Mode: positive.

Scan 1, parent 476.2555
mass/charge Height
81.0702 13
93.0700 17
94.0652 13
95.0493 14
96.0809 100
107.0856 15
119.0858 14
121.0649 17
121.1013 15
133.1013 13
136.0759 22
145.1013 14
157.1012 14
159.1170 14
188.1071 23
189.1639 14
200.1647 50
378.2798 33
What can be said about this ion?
Precursor loses H3PO4 to 378.2798. Low-mass fragments fit 159.1170 C12H15+, 157.1012 C12H13+, 145.1013 C11H13+, 136.0759 C8H10NO+, 133.1013 C10H13+, 121.1013 C9H13+, 121.0649 C8H9O+, 119.0858 C9H11+, 107.0856 C8H11+, 96.0809 C6H10N+, 95.0493 C6H7O+, 94.0652 C6H8N+, 93.0700 C7H9+, 81.0702 C6H9+. Often a marker: 136.0759 (tyrosine immonium); isomers are possible. Tentative formulas, best first: C26H39NO5P+ (score 0.09, explains 100%). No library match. Elutes at 9.4 min.

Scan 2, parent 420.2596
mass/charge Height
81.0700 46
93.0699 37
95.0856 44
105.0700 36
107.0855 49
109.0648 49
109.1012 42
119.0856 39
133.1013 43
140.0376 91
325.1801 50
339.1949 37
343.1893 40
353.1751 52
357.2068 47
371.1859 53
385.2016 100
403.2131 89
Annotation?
C20H38NO8+; most likely C20H34O8 as [M+NH4]+. No structure assigned. This scan alone may not settle the call. Elutes at 9.4 min.
Peak formulas, by exact mass: 133.1013 C10H13+; 119.0856 C9H11+; 109.1012 C8H13+; 109.0648 C7H9O+; 107.0855 C8H11+; 105.0700 C8H9+; 95.0856 C7H11+; 93.0699 C7H9+; 81.0700 C6H9+

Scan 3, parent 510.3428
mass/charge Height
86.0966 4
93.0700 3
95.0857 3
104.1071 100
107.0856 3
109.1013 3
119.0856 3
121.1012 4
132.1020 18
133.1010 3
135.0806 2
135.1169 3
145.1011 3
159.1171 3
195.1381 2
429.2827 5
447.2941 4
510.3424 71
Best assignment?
[M+H]+ of C28H47NO7; probably LDGCC 18:4, CCC=CCC=CCC=CCC=CCCCCC(=O)OCC(O)COC(OCC[N+](C)(C)C)C(=O)[O-] or a near isomer. Elutes at 9.4 min.
Peak formulas, by exact mass: 510.3424 precursor; 132.1020 C6H14NO2+; 121.1012 C9H13+; 104.1071 C5H14NO+; 86.0966 C5H12N+

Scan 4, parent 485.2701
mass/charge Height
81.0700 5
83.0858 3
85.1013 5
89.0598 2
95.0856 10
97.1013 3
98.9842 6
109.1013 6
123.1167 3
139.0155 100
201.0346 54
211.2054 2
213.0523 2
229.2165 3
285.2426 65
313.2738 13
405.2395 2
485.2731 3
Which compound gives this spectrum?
Low-mass fragments fit 109.1013 C8H13+, 95.0856 C7H11+, 81.0700 C6H9+. No formula scored well. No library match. Elutes at 9.4 min.

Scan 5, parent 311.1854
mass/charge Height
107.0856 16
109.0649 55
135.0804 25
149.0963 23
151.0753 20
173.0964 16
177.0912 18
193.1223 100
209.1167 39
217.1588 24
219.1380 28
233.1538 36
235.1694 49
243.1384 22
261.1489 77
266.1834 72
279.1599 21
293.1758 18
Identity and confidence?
C17H27O5+; most likely C17H26O5 as [M+H]+. No structure assigned. Elutes at 9.4 min.
Peak formulas, by exact mass: 293.1758 C17H25O4+ (H2O lost); 279.1599 C16H23O4+ (CH4O lost); 261.1489 C16H21O3+ (CH6O2 lost); 243.1384 C16H19O2+ (CH8O3 lost); 235.1694 C15H23O2+ (C2H4O3 lost); 233.1538 C15H21O2+ (C2H6O3 lost); 219.1380 C14H19O2+ (C3H8O3 lost); 217.1588 C15H21O+ (C2H6O4 lost); 209.1167 C12H17O3+ (C5H10O2 lost); 193.1223 C12H17O2+ (C5H10O3 lost); 177.0912 C11H13O2+ (C6H14O3 lost); 151.0753 C9H11O2+ (C8H16O3 lost); 149.0963 C10H13O+ (C7H14O4 lost); 135.0804 C9H11O+ (C8H16O4 lost); 109.0649 C7H9O+; 107.0856 C8H11+

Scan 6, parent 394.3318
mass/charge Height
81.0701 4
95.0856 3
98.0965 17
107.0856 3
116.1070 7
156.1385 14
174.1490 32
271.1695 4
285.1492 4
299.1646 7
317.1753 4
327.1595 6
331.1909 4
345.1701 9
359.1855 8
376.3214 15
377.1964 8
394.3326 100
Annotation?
Best ion formula, uncertain: C24H44NO3+. This scan alone may not settle the call. Elutes at 9.4 min.
Peak formulas, by exact mass: 394.3326 precursor; 376.3214 C24H42NO2+ (H2O lost); 174.1490 C9H20NO2+; 156.1385 C9H18NO+; 116.1070 C6H14NO+; 107.0856 C8H11+; 98.0965 C6H12N+; 95.0856 C7H11+; 81.0701 C6H9+

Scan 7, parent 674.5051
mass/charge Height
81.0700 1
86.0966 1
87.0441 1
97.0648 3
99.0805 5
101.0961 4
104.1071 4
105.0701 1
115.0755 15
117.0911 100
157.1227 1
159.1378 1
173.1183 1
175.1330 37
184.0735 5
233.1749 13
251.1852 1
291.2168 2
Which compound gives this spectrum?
[M+NH4]+ of C33H68O12, probably PPG (11), CC(O)COC(C)COC(C)COC(C)COC(C)COC(C)COC(C)COC(C)COC(C)COC(C)COC(C)CO. Elutes at 9.4 min.
Peak formulas, by exact mass: 233.1749 C12H25O4+; 175.1330 C9H19O3+; 117.0911 C6H13O2+; 115.0755 C6H11O2+; 101.0961 C6H13O+; 99.0805 C6H11O+
Possible structures for C33H68O12 [M+NH4]+ (probability): PPG (11), CC(O)COC(C)COC(C)COC(C)COC(C)COC(C)COC(C)COC(C)COC(C)COC(C)COC(C)CO 0.71; something else 0.29

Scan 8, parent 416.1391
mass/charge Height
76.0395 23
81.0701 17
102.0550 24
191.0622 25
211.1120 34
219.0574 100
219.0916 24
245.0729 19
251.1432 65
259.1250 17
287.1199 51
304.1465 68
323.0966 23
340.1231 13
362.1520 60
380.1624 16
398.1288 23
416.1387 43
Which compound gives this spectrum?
Best ion formula, uncertain: C20H28Cl2NO4+. Elutes at 9.4 min.
Peak formulas, by exact mass: 416.1387 precursor; 398.1288 C20H26Cl2NO3+ (H2O lost); 380.1624 C20H27ClNO4+ (HCl lost); 362.1520 C20H25ClNO3+ (H3ClO lost); 340.1231 C18H24Cl2NO+ (C2H4O3 lost); 323.0966 C18H21Cl2O+ (C2H7NO3 lost); 304.1465 C18H23ClNO+ (C2H5ClO3 lost); 287.1199 C18H20ClO+ (C2H8ClNO3 lost); 259.1250 C17H20Cl+ (C3H8ClNO4 lost); 251.1432 C18H19O+ (C2H9Cl2NO3 lost); 245.0729 C12H17Cl2N+•; 219.0574 C13H12ClO+ (C7H16ClNO3 lost); 211.1120 C15H15O+; 191.0622 C12H12Cl+; 102.0550 C4H8NO2+; 81.0701 C6H9+; 76.0395 C2H6NO2+

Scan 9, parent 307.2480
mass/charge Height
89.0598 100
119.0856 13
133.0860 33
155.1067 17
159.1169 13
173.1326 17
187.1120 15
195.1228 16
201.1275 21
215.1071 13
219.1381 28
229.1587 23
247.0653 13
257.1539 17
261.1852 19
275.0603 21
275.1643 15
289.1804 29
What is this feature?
Ion formula C16H35O5+; adduct and structure open. This scan alone may not settle the call. Elutes at 9.5 min.

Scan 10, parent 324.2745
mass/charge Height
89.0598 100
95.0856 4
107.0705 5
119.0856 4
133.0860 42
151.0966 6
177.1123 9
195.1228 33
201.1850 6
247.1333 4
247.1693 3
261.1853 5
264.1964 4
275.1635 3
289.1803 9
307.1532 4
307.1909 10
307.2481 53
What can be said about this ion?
[M+NH4]+ of C16H34O5; best candidate, uncertain: CCCCCCCCOCCOCCOCCOCCO. Elutes at 9.5 min.
Peak formulas, by exact mass: 307.2481 C16H35O5+ (NH3 lost); 195.1228 C8H19O5+ (C8H19N lost); 177.1123 C8H17O4+ (C8H21NO lost); 151.0966 C6H15O4+ (C10H23NO lost); 133.0860 C6H13O3+ (C10H25NO2 lost); 107.0705 C4H11O3+; 95.0856 C7H11+; 89.0598 C4H9O2+
Possible structures for C16H34O5 [M+NH4]+ (probability): CCCCCCCCOCCOCCOCCOCCO 0.69; something else 0.31

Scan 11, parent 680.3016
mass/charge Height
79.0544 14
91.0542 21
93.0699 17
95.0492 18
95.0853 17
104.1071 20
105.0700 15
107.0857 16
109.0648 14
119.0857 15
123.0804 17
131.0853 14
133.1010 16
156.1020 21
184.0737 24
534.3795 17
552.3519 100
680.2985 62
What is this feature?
Low-mass fragments fit 156.1020 C8H14NO2+, 133.1010 C10H13+, 131.0853 C10H11+, 123.0804 C8H11O+, 119.0857 C9H11+, 109.0648 C7H9O+, 107.0857 C8H11+, 105.0700 C8H9+, 104.1071 C5H14NO+, 95.0853 C7H11+, 95.0492 C6H7O+, 93.0699 C7H9+, 91.0542 C7H7+, 79.0544 C6H7+. Often a marker: 104.1071 (choline), 91.0542 (benzyl or tropylium); isomers are possible. No formula scored well. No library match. Elutes at 9.5 min.

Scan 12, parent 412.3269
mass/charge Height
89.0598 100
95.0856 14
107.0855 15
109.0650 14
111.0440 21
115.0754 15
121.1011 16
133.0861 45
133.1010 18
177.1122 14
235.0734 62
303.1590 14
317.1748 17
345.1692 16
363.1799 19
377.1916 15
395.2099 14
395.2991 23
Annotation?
C20H46NO7+; most likely C20H42O7 as [M+NH4]+. No structure assigned. Likely class: Organooxygen compounds. This scan alone may not settle the call. Elutes at 9.5 min.
Peak formulas, by exact mass: 177.1122 C8H17O4+; 133.1010 C10H13+; 133.0861 C6H13O3+; 121.1011 C9H13+; 115.0754 C6H11O2+; 111.0440 C6H7O2+; 109.0650 C7H9O+; 107.0855 C8H11+; 95.0856 C7H11+; 89.0598 C4H9O2+
Possible structures for C20H42O7 [M+NH4]+ (probability): CCCCCCCCOCCOCCOCCOCCOCCOCCO 0.34; CCCCC(CC)COCCOCCOCCOCCOCCOCCO 0.03; something else 0.63

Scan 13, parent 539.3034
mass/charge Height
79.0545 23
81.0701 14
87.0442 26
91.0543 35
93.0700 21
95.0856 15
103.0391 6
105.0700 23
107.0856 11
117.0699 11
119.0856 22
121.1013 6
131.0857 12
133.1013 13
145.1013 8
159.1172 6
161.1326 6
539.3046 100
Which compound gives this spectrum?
Tentative formulas, best first: C29H47O7S+ (score 0.68, explains 100%). If right, neutral C29H46O7S, [M+H]+. Under C29H47O7S+: fragment formulas: 161.1326 C12H17+, 159.1172 C12H15+, 145.1013 C11H13+, 133.1013 C10H13+, 131.0857 C10H11+, 121.1013 C9H13+, 119.0856 C9H11+, 117.0699 C9H9+, 107.0856 C8H11+, 105.0700 C8H9+, 103.0391 C4H7O3+, 95.0856 C7H11+, 93.0700 C7H9+, 91.0543 C7H7+, 87.0442 C4H7O2+, 81.0701 C6H9+, 79.0545 C6H7+. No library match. Elutes at 9.5 min.

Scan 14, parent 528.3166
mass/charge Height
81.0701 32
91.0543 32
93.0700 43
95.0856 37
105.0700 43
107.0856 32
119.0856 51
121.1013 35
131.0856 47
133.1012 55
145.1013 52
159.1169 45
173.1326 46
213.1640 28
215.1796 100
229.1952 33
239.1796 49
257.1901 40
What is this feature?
Best ion formula, uncertain: C27H46NO9+. Elutes at 9.5 min.
Peak formulas, by exact mass: 257.1901 C18H25O+; 239.1796 C18H23+; 229.1952 C17H25+; 215.1796 C16H23+; 213.1640 C16H21+; 173.1326 C13H17+; 159.1169 C12H15+; 145.1013 C11H13+; 133.1012 C10H13+; 131.0856 C10H11+; 121.1013 C9H13+; 119.0856 C9H11+; 107.0856 C8H11+; 105.0700 C8H9+; 95.0856 C7H11+; 93.0700 C7H9+; 91.0543 C7H7+; 81.0701 C6H9+

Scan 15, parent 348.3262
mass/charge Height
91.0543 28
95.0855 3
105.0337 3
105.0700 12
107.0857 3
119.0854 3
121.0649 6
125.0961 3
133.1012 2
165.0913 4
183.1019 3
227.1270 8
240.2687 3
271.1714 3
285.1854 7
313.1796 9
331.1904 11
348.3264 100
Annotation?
Best ion formula, uncertain: C23H42NO+. Elutes at 9.5 min.
Peak formulas, by exact mass: 348.3264 precursor; 240.2687 C16H34N+ (C7H8O lost); 133.1012 C10H13+; 125.0961 C8H13O+; 121.0649 C8H9O+; 119.0854 C9H11+; 107.0857 C8H11+; 105.0700 C8H9+; 105.0337 C7H5O+; 95.0855 C7H11+; 91.0543 C7H7+

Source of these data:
Source given for the study: Ocean Environmental Samples
Acquired on: Q Exactive
Method: Q Exactive LC-MS
Data set: 220420 PlumesBlooms EnvMetabOrbi
Accession: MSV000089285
